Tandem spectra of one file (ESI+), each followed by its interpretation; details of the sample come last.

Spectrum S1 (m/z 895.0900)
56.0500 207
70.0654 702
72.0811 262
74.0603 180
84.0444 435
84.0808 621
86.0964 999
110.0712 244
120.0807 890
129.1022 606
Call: By mass alone: 129.1022 C6H13N2O+, 120.0807 C8H10N+, 110.0712 C5H8N3+, 86.0964 C5H12N+, 84.0808 C5H10N+, 84.0444 C4H6NO+, 74.0603 C3H8NO+, 72.0811 C4H10N+, 70.0654 C4H8N+, 56.0500 C3H6N+. Often a marker: 120.0807 (phenylalanine immonium), 110.0712 (histidine immonium), 86.0964 (leucine or isoleucine immonium); isomers are possible. Formula: undetermined. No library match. RT 261 s.

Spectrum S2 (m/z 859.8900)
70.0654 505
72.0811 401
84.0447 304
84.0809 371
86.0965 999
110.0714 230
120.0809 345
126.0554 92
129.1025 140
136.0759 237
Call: By mass alone: 136.0759 C8H10NO+, 129.1025 C6H13N2O+, 126.0554 C6H8NO2+, 120.0809 C8H10N+, 86.0965 C5H12N+, 84.0809 C5H10N+, 84.0447 C4H6NO+, 72.0811 C4H10N+, 70.0654 C4H8N+. Often a marker: 136.0759 (tyrosine immonium), 120.0809 (phenylalanine immonium), 86.0965 (leucine or isoleucine immonium); isomers are possible. Formula: undetermined. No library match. RT 330 s.

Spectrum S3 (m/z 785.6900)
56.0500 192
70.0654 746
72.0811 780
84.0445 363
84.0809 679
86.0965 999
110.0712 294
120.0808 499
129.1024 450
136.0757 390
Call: By mass alone: 136.0757 C8H10NO+, 129.1024 C6H13N2O+, 120.0808 C8H10N+, 110.0712 C5H8N3+, 86.0965 C5H12N+, 84.0809 C5H10N+, 84.0445 C4H6NO+, 72.0811 C4H10N+, 70.0654 C4H8N+, 56.0500 C3H6N+. Often a marker: 136.0757 (tyrosine immonium), 120.0808 (phenylalanine immonium), 110.0712 (histidine immonium); isomers are possible. Formula: undetermined. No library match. RT 300 s.

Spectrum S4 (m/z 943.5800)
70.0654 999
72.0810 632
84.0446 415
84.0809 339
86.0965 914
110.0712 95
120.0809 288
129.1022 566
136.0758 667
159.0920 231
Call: By mass alone: 159.0920 C10H11N2+, 136.0758 C8H10NO+, 129.1022 C6H13N2O+, 120.0809 C8H10N+, 110.0712 C5H8N3+, 86.0965 C5H12N+, 84.0809 C5H10N+, 84.0446 C4H6NO+, 72.0810 C4H10N+, 70.0654 C4H8N+. Often a marker: 159.0920 (tryptophan immonium), 136.0758 (tyrosine immonium), 120.0809 (phenylalanine immonium); isomers are possible. Formula: undetermined. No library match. RT 255 s.

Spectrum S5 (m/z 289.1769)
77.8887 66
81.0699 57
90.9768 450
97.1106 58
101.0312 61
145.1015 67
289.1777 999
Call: Ion formula C16H26NaO3+; adduct and structure open. Another ion of the same compound would help confirm this. RT 379 s.

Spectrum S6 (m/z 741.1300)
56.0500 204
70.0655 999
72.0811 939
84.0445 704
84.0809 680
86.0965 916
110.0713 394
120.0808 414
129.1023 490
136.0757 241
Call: By mass alone: 136.0757 C8H10NO+, 129.1023 C6H13N2O+, 120.0808 C8H10N+, 110.0713 C5H8N3+, 86.0965 C5H12N+, 84.0809 C5H10N+, 84.0445 C4H6NO+, 72.0811 C4H10N+, 70.0655 C4H8N+, 56.0500 C3H6N+. Often a marker: 136.0757 (tyrosine immonium), 120.0808 (phenylalanine immonium), 110.0713 (histidine immonium); isomers are possible. Formula: undetermined. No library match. RT 282 s.

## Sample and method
Source: Mus musculus
Mass spectrometer: Q Exactive
Method: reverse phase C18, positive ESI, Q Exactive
Extract: methanol-water (1:1)
Material: esophagus
Title: ABX 3D Mouse Plates 1-16
